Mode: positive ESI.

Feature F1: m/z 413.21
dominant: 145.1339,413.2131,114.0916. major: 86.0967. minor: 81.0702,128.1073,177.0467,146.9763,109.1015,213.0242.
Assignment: Small ions: 145.1339 C7H17N2O+, 128.1073 C7H14NO+, 114.0916 C6H12NO+, 109.1015 C8H13+, 86.0967 C5H12N+, 81.0702 C6H9+. Formula: undetermined. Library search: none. Elutes at 8.8 min.

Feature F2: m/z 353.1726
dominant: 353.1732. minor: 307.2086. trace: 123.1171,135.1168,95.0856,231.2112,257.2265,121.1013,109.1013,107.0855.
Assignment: Small ions: 135.1168 C10H15+, 123.1171 C9H15+, 121.1013 C9H13+, 109.1013 C8H13+, 107.0855 C8H11+, 95.0856 C7H11+. Formula: undetermined. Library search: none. Elutes at 8.9 min.

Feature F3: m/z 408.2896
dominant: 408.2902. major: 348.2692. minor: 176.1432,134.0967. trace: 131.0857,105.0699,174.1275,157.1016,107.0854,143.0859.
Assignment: Small ions: 174.1275 C12H16N+, 143.0859 C11H11+, 134.0967 C9H12N+, 131.0857 C10H11+, 107.0854 C8H11+, 105.0699 C8H9+. Formula: undetermined. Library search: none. Elutes at 9.0 min.

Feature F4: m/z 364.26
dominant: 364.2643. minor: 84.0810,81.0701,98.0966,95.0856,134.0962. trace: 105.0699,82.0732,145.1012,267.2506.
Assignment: Small ions: 134.0962 C9H12N+, 105.0699 C8H9+, 98.0966 C6H12N+, 95.0856 C7H11+, 84.0810 C5H10N+, 81.0701 C6H9+. Formula: undetermined. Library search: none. Elutes at 9.0 min.

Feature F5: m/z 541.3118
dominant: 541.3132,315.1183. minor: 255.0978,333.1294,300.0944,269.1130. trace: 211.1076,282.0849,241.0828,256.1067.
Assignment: Formula: undetermined. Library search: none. Elutes at 9.1 min.

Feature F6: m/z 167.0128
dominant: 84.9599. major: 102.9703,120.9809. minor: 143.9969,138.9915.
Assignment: Reads as inorganic or metal-containing ion. Elutes at 9.1 min.

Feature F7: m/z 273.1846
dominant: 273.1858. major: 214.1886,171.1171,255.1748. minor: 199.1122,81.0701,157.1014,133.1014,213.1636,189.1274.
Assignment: Small ions: 171.1171 C13H15+, 133.1014 C10H13+, 81.0701 C6H9+. Formula: undetermined. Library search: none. Elutes at 9.1 min.

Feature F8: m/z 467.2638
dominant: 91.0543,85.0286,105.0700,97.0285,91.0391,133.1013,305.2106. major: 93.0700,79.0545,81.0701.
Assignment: Small ions: 133.1013 C10H13+, 105.0700 C8H9+, 97.0285 C5H5O2+, 93.0700 C7H9+, 91.0543 C7H7+, 91.0391 C3H7O3+, 85.0286 C4H5O2+, 81.0701 C6H9+, 79.0545 C6H7+. Formula: undetermined. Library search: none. Elutes at 9.1 min.

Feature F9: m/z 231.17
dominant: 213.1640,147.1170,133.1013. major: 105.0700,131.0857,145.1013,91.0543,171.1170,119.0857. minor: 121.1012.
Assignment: Small ions: 121.1012 C9H13+. Formula: undetermined. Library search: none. Elutes at 9.1 min.

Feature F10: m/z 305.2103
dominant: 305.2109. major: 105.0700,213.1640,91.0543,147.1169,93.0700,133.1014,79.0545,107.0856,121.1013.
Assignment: Small ions: 147.1169 C11H15+, 133.1014 C10H13+, 121.1013 C9H13+, 107.0856 C8H11+, 105.0700 C8H9+, 93.0700 C7H9+, 91.0543 C7H7+, 79.0545 C6H7+. Formula: undetermined. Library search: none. Elutes at 9.1 min.

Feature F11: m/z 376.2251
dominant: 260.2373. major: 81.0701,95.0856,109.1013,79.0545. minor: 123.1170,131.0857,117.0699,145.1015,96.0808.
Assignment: Small ions: 131.0857 C10H11+, 123.1170 C9H15+, 117.0699 C9H9+, 109.1013 C8H13+, 96.0808 C6H10N+, 95.0856 C7H11+, 81.0701 C6H9+, 79.0545 C6H7+. Formula: undetermined. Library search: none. Elutes at 9.1 min.

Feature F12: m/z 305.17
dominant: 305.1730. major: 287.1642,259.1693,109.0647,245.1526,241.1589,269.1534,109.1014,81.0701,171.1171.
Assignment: Small ions: 171.1171 C13H15+, 109.1014 C8H13+, 109.0647 C7H9O+, 81.0701 C6H9+. Formula: undetermined. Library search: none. Elutes at 9.2 min.

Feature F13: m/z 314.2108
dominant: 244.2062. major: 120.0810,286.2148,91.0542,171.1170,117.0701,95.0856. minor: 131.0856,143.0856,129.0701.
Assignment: Small ions: 171.1170 C13H15+, 143.0856 C11H11+, 131.0856 C10H11+, 129.0701 C10H9+, 120.0810 C8H10N+, 117.0701 C9H9+, 95.0856 C7H11+, 91.0542 C7H7+. Formula: undetermined. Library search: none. Elutes at 9.2 min.

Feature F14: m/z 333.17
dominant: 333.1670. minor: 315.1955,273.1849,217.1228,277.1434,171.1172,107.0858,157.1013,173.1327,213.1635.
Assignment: Small ions: 173.1327 C13H17+, 171.1172 C13H15+, 107.0858 C8H11+. Formula: undetermined. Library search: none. Elutes at 9.2 min.

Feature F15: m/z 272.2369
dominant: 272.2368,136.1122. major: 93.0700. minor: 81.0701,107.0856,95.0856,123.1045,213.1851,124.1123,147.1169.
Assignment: Small ions: 147.1169 C11H15+, 136.1122 C9H14N+, 124.1123 C8H14N+, 107.0856 C8H11+, 95.0856 C7H11+, 93.0700 C7H9+, 81.0701 C6H9+. Formula: undetermined. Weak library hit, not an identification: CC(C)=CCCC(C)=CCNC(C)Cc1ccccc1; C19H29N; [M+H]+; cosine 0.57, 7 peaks. Elutes at 9.3 min.

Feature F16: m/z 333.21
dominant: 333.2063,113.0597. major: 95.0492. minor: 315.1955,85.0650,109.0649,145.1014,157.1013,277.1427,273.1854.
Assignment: Small ions: 113.0597 C6H9O2+, 109.0649 C7H9O+, 95.0492 C6H7O+, 85.0650 C5H9O+. Formula: undetermined. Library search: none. Elutes at 9.3 min.

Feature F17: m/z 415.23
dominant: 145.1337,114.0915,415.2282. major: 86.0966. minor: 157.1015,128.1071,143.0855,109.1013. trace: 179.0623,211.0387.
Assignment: Small ions: 145.1337 C7H17N2O+, 143.0855 C11H11+, 128.1071 C7H14NO+, 114.0915 C6H12NO+, 109.1013 C8H13+, 86.0966 C5H12N+. Formula: undetermined. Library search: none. Elutes at 9.3 min.

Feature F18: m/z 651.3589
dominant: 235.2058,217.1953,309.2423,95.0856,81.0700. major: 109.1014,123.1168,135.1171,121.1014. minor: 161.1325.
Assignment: Small ions: 161.1325 C12H17+, 135.1171 C10H15+, 123.1168 C9H15+, 121.1014 C9H13+, 109.1014 C8H13+, 95.0856 C7H11+, 81.0700 C6H9+. Formula: undetermined. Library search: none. Elutes at 9.3 min.

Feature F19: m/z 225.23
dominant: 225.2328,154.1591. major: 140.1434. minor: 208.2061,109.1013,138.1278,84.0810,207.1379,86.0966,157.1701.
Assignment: Formula: undetermined. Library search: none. Elutes at 9.3 min.

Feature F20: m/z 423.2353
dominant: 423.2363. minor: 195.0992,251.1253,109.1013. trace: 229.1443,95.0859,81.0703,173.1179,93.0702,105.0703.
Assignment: Small ions: 173.1179 C9H17O3+, 109.1013 C8H13+, 105.0703 C8H9+, 95.0859 C7H11+, 93.0702 C7H9+, 81.0703 C6H9+. Formula: undetermined. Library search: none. Elutes at 9.3 min.

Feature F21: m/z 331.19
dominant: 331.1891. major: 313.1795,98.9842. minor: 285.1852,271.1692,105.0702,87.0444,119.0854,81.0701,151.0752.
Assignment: Small ions: 119.0854 C9H11+, 105.0702 C8H9+, 87.0444 C4H7O2+, 81.0701 C6H9+. Formula: undetermined. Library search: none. Elutes at 9.3 min.

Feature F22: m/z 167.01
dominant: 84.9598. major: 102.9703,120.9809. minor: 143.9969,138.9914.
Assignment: Likely calcium adduct ion: CaC3H8N2O2Na+. Elutes at 9.4 min.

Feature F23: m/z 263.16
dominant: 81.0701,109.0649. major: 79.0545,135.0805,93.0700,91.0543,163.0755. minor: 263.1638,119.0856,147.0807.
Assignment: Small ions: 109.0649 C7H9O+, 93.0700 C7H9+, 81.0701 C6H9+, 79.0545 C6H7+. Formula: undetermined. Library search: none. Elutes at 9.4 min.

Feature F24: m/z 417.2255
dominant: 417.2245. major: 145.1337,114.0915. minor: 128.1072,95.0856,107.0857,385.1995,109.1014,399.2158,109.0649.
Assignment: Small ions: 145.1337 C7H17N2O+, 128.1072 C7H14NO+, 114.0915 C6H12NO+, 109.1014 C8H13+, 109.0649 C7H9O+, 107.0857 C8H11+, 95.0856 C7H11+. Formula: undetermined. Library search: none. Elutes at 9.4 min.

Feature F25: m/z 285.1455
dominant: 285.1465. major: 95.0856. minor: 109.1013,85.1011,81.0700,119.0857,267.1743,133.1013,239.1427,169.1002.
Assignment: Small ions: 133.1013 C10H13+, 119.0857 C9H11+, 109.1013 C8H13+, 95.0856 C7H11+, 85.1011 C6H13+, 81.0700 C6H9+. Formula: undetermined. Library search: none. Elutes at 9.4 min.

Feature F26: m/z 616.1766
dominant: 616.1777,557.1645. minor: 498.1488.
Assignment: Formula: undetermined. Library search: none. Elutes at 9.5 min.

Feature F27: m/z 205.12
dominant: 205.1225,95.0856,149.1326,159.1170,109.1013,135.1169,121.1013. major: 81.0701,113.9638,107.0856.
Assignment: Small ions: 149.1326 C11H17+, 135.1169 C10H15+, 121.1013 C9H13+, 109.1013 C8H13+, 107.0856 C8H11+, 95.0856 C7H11+, 81.0701 C6H9+. Formula: undetermined. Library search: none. Elutes at 9.5 min.

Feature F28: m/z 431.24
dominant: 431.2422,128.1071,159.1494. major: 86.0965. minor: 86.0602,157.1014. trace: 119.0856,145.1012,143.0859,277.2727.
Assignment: Small ions: 159.1494 C8H19N2O+, 143.0859 C11H11+, 128.1071 C7H14NO+, 119.0856 C9H11+, 86.0965 C5H12N+, 86.0602 C4H8NO+. Formula: undetermined. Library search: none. Elutes at 9.5 min.

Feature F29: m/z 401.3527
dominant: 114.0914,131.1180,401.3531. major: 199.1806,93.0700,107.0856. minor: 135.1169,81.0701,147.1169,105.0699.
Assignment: Small ions: 147.1169 C11H15+, 135.1169 C10H15+, 131.1180 C6H15N2O+, 114.0914 C6H12NO+, 107.0856 C8H11+, 105.0699 C8H9+, 93.0700 C7H9+, 81.0701 C6H9+. Formula: undetermined. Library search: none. Elutes at 9.5 min.

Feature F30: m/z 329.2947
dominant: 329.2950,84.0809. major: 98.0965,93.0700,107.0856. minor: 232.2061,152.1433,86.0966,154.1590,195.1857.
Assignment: Small ions: 154.1590 C10H20N+, 152.1433 C10H18N+, 107.0856 C8H11+, 98.0965 C6H12N+, 93.0700 C7H9+, 86.0966 C5H12N+, 84.0809 C5H10N+. Formula: undetermined. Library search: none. Elutes at 9.6 min.

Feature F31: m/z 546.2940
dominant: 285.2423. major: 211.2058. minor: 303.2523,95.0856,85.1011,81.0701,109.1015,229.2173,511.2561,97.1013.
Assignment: Small ions: 109.1015 C8H13+, 97.1013 C7H13+, 95.0856 C7H11+, 85.1011 C6H13+, 81.0701 C6H9+. Formula: undetermined. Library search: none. Elutes at 9.6 min.

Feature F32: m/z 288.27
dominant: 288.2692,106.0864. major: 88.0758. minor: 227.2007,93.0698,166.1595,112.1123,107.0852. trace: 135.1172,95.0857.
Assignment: Small ions: 166.1595 C11H20N+, 135.1172 C10H15+, 112.1123 C7H14N+, 107.0852 C8H11+, 95.0857 C7H11+, 93.0698 C7H9+, 88.0758 C4H10NO+. Formula: undetermined. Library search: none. Elutes at 9.7 min.

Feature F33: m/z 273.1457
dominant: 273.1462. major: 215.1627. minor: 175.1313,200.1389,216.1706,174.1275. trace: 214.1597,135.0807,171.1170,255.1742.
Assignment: Small ions: 135.0807 C9H11O+. Formula: undetermined. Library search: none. Elutes at 9.7 min.

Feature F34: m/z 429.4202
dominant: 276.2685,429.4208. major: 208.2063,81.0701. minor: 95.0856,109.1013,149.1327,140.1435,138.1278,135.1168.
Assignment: Small ions: 149.1327 C11H17+, 140.1435 C9H18N+, 138.1278 C9H16N+, 135.1168 C10H15+, 109.1013 C8H13+, 95.0856 C7H11+, 81.0701 C6H9+. Formula: undetermined. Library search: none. Elutes at 9.7 min.

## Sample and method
Source given for the study: environmental samples
Mass spectrometer: Q Exactive
This injection: method: C18 reverse phase, positive ESI, Q Exactive; material: seawater dissolved organic matter; extract: PPL solid-phase extraction, methanol elution
Data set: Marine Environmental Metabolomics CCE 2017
